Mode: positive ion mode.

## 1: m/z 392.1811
+++ (> 40 %): 70.066 [C4H8N+] 245.114 [C10H17N2O5+]
++ (10–40 %): 86.097 [C5H12N+] 116.071 [C5H10NO2+] 120.081 [C8H10N+] 199.108 [C9H15N2O3+] 279.135 [C14H19N2O4+] 392.179 [C19H26N3O6+ precursor]
+ (≤ 10 %): 166.087 [C9H12NO2+] 183.150 [C10H19N2O+] 217.134 [C13H17N2O+] 227.103 [C10H15N2O4+] 277.119 [C14H17N2O4+] 374.172 [C19H24N3O5+]
What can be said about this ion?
Ion C19H26N3O6+, likely [M+H]+ of C19H25N3O6; structure open. Retention time: 7.2 min.
Chance of each structure for C19H25N3O6 [M+H]+: Pro-Phe-Glu, O=C(O)CCC(NC(=O)C(Cc1ccccc1)NC(=O)C1CCCN1)C(=O)O: 0.09; Pro-Glu-Phe, O=C(O)CCC(NC(=O)C1CCCN1)C(=O)NC(Cc1ccccc1)C(=O)O: 0.09; COC(=O)C(CC(=O)O)NC(=O)C1CCCN1C(=O)C(N)Cc1ccccc1 (in silico): 0.03; not listed: 0.79

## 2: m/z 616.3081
+++ (> 40 %): 70.066 [C4H8N+] 226.120 [C10H16N3O3+]
++ (10–40 %): 86.097 [C5H12N+] 101.072 [C4H9N2O+] 115.087 [C5H11N2O+] 166.087 [C9H12NO2+] 198.125 [C9H16N3O2+] 209.092 [C10H13N2O3+] 263.139 [C12H17N5O2+•] 354.178 [C15H24N5O5+] 373.188
+ (≤ 10 %): 116.071 [C5H10NO2+] 243.147 [C10H19N4O3+] 257.125
What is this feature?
[M+H]+ of C29H41N7O8; a weak lead is NC(=O)CCC(NC(=O)C1CCCN1)C(=O)NC(CCC(N)=O)C(=O)N1CCCC1C(=O)NC(Cc1ccccc1)C(=O)O or something close to it. Retention time: 7.3 min.

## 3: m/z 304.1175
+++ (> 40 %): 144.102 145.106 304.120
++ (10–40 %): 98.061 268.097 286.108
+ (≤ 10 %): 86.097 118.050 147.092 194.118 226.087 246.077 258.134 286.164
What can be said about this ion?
Ion formula probably C16H18NO5+. Retention time: 7.3 min.

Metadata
Source given for the study: cereal vinegar sediment (food)
Instrument: Q Exactive HF-X
Run details: method: positive mode, HSS T3, Q Exactive HF-X; extract: 80% methanol; material: cereal vinegar sediment
Data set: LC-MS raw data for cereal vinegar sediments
